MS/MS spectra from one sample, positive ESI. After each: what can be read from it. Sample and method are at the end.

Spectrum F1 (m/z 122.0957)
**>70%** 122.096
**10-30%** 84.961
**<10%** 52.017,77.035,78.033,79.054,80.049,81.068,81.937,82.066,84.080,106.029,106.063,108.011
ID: Losses from the precursor: C3H6 to 80.049. Fragments: 82.066 C5H8N+, 80.049 C5H6N+, 79.054 C6H7+, 78.033 C5H4N+. Ion formula C8H12N+; adduct and structure open. RT = 3.2 min

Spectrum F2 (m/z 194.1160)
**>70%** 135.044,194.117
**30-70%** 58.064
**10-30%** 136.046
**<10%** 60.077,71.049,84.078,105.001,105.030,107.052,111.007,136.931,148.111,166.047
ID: Losses from the precursor: C3H9N to 135.044. Tentative composition C11H16NO2+. The call may need more than this one scan. RT = 3.2 min

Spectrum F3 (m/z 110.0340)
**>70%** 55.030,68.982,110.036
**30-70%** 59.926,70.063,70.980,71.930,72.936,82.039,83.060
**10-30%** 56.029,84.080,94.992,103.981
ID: Losses from the precursor: CO to 82.039. Tentative composition C4H4N3O+. The call may need more than this one scan. Some main peaks are unassigned, so the spectrum may be mixed. RT = 3.4 min

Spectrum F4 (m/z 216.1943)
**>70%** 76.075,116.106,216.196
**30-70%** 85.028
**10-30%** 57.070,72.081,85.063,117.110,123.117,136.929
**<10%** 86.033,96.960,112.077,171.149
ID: Assigned ions: 116.106 C6H14NO+, 85.028 C4H5O2+, 76.075 C3H10NO+. Ion C12H26NO2+, likely [M+H]+ of C12H25NO2; structure open. RT = 3.4 min

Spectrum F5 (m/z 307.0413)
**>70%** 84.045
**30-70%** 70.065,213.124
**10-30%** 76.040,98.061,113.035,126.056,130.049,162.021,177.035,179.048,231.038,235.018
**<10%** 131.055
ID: Fragments with one fitting formula: 98.061 C5H8NO+, 84.045 C4H6NO+, 76.040 C2H6NO2+, 70.065 C4H8N+. Formula: undetermined. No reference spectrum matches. RT = 3.5 min

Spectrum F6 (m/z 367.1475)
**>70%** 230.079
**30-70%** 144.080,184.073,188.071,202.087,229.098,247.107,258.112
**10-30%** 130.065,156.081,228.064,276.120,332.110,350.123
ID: Losses from the precursor: NH3 to 350.123, H2O + NH3 to 332.110. Fragments with one fitting formula: 144.080 C10H10N+, 130.065 C9H8N+. Formula: undetermined. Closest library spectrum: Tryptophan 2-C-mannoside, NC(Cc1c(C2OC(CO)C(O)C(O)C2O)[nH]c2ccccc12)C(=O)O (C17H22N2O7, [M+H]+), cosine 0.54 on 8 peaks; too weak to name it. RT = 3.6 min

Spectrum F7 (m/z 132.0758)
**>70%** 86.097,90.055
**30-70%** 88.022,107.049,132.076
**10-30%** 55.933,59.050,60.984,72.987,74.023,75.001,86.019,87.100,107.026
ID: Ion C4H10N3O2+, likely [M+H]+ of C4H9N3O2; structure open. Some main peaks are unassigned, so the spectrum may be mixed. RT = 3.7 min

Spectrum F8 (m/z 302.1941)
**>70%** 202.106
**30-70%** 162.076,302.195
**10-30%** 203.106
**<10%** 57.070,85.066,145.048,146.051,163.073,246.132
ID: Peaks explained: 203.106 C13H15O2+, 202.106 C9H16NO4+, 162.076 C6H12NO4+. [M+H]+ of C15H27NO5, probably CC1(C)CC(O)CC(C)(C)N1CCOC(=O)CCC(=O)O. RT = 3.8 min.
Possible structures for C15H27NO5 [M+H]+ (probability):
0.73 CC1(C)CC(O)CC(C)(C)N1CCOC(=O)CCC(=O)O
0.27 something else

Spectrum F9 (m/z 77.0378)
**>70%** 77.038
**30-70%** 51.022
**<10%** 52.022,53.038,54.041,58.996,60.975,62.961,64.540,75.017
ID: Ion formula C6H5+; adduct and structure open. May be an in-source fragment. RT = 3.9 min

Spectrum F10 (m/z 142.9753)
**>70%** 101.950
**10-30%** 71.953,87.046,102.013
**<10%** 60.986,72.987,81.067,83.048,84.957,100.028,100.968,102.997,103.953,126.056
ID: Reads as inorganic or metal-containing ion. RT = 4.2 min

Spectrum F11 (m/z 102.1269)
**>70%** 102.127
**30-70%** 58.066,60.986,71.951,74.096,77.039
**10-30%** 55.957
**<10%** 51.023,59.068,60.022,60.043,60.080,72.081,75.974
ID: Losses from the precursor: C2H4 to 74.096, C3H6 to 60.080. Peaks explained: 74.096 C4H12N+, 72.081 C4H10N+, 60.080 C3H10N+, 58.066 C3H8N+. Ion C6H16N+, likely [M+H]+ of C6H15N; structure open. RT = 4.3 min

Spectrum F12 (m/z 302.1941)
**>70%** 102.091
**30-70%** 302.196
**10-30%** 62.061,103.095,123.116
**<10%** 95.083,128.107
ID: Fragments: 123.116 C9H15+, 102.091 C5H12NO+, 62.061 C2H8NO+. [M+H]+ of C15H27NO5; best candidate, uncertain: CC1(C)CC(OC(=O)CCC(=O)O)CC(C)(C)N1CCO. RT = 4.4 min.
Possible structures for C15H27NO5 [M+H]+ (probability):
0.64 CC1(C)CC(OC(=O)CCC(=O)O)CC(C)(C)N1CCO
0.05 CC1(C)CC(O)CC(C)(C)N1CCOC(=O)CCC(=O)O
0.04 CCON1C(C)(C)CC(OC(=O)CCC(=O)O)CC1(C)C
0.03 CC(O)N1C(C)(C)CC(OC(=O)CCC(=O)O)CC1(C)C
0.24 something else

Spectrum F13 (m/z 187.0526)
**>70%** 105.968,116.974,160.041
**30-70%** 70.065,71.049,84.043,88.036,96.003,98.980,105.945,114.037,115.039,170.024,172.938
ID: Losses from the precursor: HCN to 160.041. Tentative composition C7H11N2O2S+. Some main peaks are unassigned, so the spectrum may be mixed. RT = 4.4 min

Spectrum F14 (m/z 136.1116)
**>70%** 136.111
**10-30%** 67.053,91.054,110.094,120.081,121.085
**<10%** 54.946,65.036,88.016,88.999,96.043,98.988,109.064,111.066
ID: Losses from the precursor: C2H7N to 91.054. Main product ions: 120.081 C8H10N+, 91.054 C7H7+. Tentative composition C9H14N+. RT = 4.6 min

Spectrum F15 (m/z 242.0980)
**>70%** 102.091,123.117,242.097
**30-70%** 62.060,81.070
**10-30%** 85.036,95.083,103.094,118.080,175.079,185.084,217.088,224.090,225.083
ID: Fragments with one fitting formula: 123.117 C9H15+, 81.070 C6H9+. Ranked ion formulas (unconfirmed): C9H17NNaO5+ (53% of fragment height). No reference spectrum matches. RT = 4.7 min

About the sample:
Organism listed for the study: Homo sapiens
Instrument: 6545 Q-TOF LC/MS
Preparation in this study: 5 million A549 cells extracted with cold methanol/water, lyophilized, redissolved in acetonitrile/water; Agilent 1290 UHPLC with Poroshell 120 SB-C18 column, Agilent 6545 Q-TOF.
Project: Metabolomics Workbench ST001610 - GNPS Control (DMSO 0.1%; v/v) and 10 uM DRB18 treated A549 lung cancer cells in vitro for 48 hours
